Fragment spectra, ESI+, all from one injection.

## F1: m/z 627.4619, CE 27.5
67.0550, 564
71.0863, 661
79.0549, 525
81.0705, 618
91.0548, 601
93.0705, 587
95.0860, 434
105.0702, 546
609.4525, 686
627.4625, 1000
Ion formula probably C39H63O6+.
Fragment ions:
67.0550 = C5H7+
71.0863 = C5H11+
79.0549 = C6H7+
81.0705 = C6H9+
91.0548 = C7H7+
93.0705 = C7H9+
95.0860 = C7H11+
105.0702 = C8H9+
609.4525 = C39H61O5+ (H2O lost)
627.4625 = C39H63O6+ (precursor)

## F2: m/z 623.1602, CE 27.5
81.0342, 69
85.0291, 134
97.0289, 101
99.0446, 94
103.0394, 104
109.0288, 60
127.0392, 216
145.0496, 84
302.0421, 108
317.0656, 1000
Tentatively COc1cc(-c2oc3cc(O)cc(O)c3c(=O)c2OC2OC(COC(=O)CC(C)(O)CC(=O)O)C(O)C(O)C2O)ccc1O or a related isomer (C28H30O16, [M+H]+). Estimated probability 0.52.
Fragment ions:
81.0342 = C5H5O+
85.0291 = C4H5O2+
97.0289 = C5H5O2+
99.0446 = C5H7O2+
103.0394 = C4H7O3+
109.0288 = C6H5O2+
127.0392 = C6H7O3+
145.0496 = C6H9O4+
302.0421 = C15H10O7+•
317.0656 = C16H13O7+
Ranked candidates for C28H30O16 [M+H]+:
COc1cc(-c2oc3cc(O)cc(O)c3c(=O)c2OC2OC(COC(=O)CC(C)(O)CC(=O)O)C(O)C(O)C2O)ccc1O, p=19%
something else, p=81%

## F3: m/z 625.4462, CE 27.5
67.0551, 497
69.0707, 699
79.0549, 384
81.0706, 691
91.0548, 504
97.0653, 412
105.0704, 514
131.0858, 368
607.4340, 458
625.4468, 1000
Ion formula probably C39H61O6+. Estimated probability 0.81.
Fragment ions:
67.0551 = C5H7+
69.0707 = C5H9+
79.0549 = C6H7+
81.0706 = C6H9+
91.0548 = C7H7+
97.0653 = C6H9O+
105.0704 = C8H9+
131.0858 = C10H11+
625.4468 = C39H61O6+ (precursor)

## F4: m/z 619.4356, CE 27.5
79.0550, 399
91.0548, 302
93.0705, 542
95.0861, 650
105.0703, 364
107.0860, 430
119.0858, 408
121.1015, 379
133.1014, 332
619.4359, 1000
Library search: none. Ranked ion formulas (unconfirmed): C40H59O5+, score 0.66. Top candidate: [M+H]+ of C40H58O5. Under C40H59O5+: assigned ions: 133.1014 C10H13+, 121.1015 C9H13+, 119.0858 C9H11+, 107.0860 C8H11+, 105.0703 C8H9+, 95.0861 C7H11+, 93.0705 C7H9+, 91.0548 C7H7+, 79.0550 C6H7+.

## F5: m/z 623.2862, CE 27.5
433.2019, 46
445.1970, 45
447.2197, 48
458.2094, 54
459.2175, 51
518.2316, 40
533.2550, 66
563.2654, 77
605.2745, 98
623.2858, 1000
Ion formula probably C36H39N4O6+. Estimated probability 0.63.
Fragment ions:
518.2316 = C32H30N4O3+•
533.2550 = C33H33N4O3+ (C3H6O3 lost)
563.2654 = C34H35N4O4+ (C2H4O2 lost)
623.2858 = C36H39N4O6+ (precursor)

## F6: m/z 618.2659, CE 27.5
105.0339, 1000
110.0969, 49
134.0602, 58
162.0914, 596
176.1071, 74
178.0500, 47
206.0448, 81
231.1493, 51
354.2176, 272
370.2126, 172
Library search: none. Ranked ion formulas (unconfirmed): C30H40N3O11+, score 0.22.

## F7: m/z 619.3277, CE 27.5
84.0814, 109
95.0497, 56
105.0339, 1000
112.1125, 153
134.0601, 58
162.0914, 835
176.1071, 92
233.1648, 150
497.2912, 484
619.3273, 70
Likely O=C(NCCCN(CCCCN(CCCNC(=O)c1ccccc1)C(=O)c1ccccc1)C(=O)c1ccccc1)c1ccccc1 (C38H42N4O4, [M+H]+). Class: Benzene and substituted derivatives. Estimated probability 0.80.
Fragment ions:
84.0814 = C5H10N+
95.0497 = C6H7O+
105.0339 = C7H5O+ benzoyl
112.1125 = C7H14N+
134.0601 = C8H8NO+
162.0914 = C10H12NO+
176.1071 = C11H14NO+
233.1648 = C14H21N2O+
497.2912 = C31H37N4O2+ (C7H6O2 lost)
619.3273 = C38H43N4O4+ (precursor)
Ranked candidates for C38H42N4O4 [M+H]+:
O=C(NCCCN(CCCCN(CCCNC(=O)c1ccccc1)C(=O)c1ccccc1)C(=O)c1ccccc1)c1ccccc1, p=80%
something else, p=20%

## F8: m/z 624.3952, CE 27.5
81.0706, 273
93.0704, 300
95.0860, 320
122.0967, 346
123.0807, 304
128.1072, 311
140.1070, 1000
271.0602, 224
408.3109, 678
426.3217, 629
Ion formula probably C30H58NO12+. Estimated probability 0.78.
Fragment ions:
81.0706 = C6H9+
93.0704 = C7H9+
95.0860 = C7H11+
122.0967 = C8H12N+
123.0807 = C8H11O+
128.1072 = C7H14NO+
140.1070 = C8H14NO+
271.0602 = C15H11O5+
426.3217 = C24H44NO5+ (C6H14O7 lost)

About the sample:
Species named by the depositors: Citrus trifoliata
Mass spectrometer: Q Exactive
Title: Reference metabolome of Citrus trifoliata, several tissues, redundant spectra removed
